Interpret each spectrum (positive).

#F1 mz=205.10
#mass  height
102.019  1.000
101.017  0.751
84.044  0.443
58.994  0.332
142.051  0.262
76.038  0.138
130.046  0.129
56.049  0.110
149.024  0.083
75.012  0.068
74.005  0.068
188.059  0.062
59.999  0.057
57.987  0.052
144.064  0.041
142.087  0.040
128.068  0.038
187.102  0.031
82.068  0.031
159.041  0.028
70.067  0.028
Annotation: Likely inorganic or metal-containing ion. A better scan would help confirm this. Observed at 69 s.

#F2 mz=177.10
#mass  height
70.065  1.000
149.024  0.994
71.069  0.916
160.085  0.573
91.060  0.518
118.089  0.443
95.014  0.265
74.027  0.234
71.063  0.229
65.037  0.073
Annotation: Likely inorganic or metal-containing ion. A better scan would help confirm this. Observed at 69 s.

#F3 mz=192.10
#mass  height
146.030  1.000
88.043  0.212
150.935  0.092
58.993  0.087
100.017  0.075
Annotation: Likely inorganic or metal-containing ion. A better scan would help confirm this. Observed at 71 s.

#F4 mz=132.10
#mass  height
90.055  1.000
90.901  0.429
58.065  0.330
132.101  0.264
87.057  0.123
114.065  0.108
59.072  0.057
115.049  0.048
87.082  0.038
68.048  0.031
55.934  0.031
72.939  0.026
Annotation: Small ions: 90.055 C3H8NO2+, 58.065 C3H8N+. Observed at 71 s.

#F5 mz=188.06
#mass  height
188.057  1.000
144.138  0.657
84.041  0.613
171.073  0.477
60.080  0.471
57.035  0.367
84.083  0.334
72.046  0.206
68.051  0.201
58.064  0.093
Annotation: Likely inorganic or metal-containing ion. A better scan would help confirm this. Observed at 70 s.

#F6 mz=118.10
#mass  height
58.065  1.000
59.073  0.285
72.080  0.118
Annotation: No confident match or formula. Observed at 71 s.

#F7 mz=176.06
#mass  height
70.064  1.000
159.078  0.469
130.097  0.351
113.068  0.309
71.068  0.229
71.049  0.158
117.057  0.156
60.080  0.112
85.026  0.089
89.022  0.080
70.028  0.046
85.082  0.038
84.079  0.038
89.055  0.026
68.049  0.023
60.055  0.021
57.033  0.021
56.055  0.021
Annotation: Likely inorganic or metal-containing ion. A better scan would help confirm this. Observed at 70 s.

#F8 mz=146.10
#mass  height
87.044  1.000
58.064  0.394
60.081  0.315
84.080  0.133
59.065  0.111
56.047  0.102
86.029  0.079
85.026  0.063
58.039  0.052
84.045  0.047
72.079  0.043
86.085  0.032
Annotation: Likely inorganic or metal-containing ion. A better scan would help confirm this. The spectrum may be mixed. Observed at 71 s.

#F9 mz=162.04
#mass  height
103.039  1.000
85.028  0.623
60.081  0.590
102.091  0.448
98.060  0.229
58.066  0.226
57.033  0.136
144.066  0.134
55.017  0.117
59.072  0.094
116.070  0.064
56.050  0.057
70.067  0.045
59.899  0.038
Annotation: Small ions: 103.039 C4H7O3+, 85.028 C4H5O2+, 57.033 C3H5O+, 56.050 C3H6N+, 55.017 C3H3O+. Often a marker: 85.028 (the acylcarnitine marker); isomers are possible. Observed at 70 s.

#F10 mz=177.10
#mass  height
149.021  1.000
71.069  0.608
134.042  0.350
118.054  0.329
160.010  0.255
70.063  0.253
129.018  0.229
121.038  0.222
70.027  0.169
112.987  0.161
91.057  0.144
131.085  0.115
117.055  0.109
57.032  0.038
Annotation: Likely inorganic or metal-containing ion. A better scan would help confirm this. Observed at 71 s.

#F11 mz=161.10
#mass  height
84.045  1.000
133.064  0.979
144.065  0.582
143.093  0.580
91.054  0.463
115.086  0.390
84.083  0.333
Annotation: Likely inorganic or metal-containing ion. A better scan would help confirm this. Observed at 71 s.

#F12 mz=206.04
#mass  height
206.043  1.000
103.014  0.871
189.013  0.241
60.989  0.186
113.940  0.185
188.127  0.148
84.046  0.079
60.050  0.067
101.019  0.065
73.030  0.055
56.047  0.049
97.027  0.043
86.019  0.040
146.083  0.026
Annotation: Likely inorganic or metal-containing ion. A better scan would help confirm this. Observed at 71 s.

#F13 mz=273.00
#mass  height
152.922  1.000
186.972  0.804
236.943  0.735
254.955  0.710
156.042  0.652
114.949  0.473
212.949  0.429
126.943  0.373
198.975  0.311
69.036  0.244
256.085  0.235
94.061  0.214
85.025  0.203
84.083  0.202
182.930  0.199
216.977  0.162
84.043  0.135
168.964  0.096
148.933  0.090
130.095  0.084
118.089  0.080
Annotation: Likely inorganic or metal-containing ion. A better scan would help confirm this. Observed at 70 s.

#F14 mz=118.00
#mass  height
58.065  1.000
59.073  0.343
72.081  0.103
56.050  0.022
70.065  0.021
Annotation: Likely inorganic or metal-containing ion. A better scan would help confirm this. Observed at 71 s.

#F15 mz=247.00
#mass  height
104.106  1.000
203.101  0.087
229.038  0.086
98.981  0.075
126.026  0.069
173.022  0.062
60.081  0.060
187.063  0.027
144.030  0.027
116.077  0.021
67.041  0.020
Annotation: Likely inorganic or metal-containing ion. A better scan would help confirm this. Observed at 70 s.

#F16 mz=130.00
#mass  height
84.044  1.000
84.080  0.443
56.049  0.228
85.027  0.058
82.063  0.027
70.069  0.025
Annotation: Likely inorganic or metal-containing ion. A better scan would help confirm this. Observed at 69 s.

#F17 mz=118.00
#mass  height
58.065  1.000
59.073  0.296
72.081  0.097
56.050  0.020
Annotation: Likely inorganic or metal-containing ion. A better scan would help confirm this. Observed at 69 s.

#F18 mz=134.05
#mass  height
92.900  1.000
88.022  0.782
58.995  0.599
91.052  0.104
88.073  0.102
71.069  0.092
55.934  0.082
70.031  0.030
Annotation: Likely inorganic or metal-containing ion. A better scan would help confirm this. Observed at 71 s.

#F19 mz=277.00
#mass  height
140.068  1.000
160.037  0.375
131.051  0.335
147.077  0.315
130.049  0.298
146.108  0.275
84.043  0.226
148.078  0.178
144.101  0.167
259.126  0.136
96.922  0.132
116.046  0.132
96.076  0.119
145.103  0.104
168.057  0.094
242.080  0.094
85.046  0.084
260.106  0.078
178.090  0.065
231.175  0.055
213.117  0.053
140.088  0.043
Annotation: Likely inorganic or metal-containing ion. A better scan would help confirm this. Observed at 69 s.

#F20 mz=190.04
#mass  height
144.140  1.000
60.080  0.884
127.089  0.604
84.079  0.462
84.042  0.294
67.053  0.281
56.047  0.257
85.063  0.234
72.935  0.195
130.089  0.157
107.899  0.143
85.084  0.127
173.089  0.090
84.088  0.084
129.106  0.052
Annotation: Likely inorganic or metal-containing ion. A better scan would help confirm this. Observed at 70 s.

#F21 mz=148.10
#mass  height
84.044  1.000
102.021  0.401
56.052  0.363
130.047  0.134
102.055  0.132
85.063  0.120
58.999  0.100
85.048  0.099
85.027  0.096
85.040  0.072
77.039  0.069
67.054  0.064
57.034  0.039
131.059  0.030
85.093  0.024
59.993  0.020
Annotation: Likely inorganic or metal-containing ion. A better scan would help confirm this. Observed at 71 s.

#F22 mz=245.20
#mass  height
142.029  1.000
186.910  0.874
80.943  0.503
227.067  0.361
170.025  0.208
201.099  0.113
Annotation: Likely inorganic or metal-containing ion. A better scan would help confirm this. Observed at 70 s.

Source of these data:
Source: Mus musculus
MS platform: ABI Sciex 5600 TripleTOF
Treatment: none (chow diet)
Genotype: wild type
Material: serum
This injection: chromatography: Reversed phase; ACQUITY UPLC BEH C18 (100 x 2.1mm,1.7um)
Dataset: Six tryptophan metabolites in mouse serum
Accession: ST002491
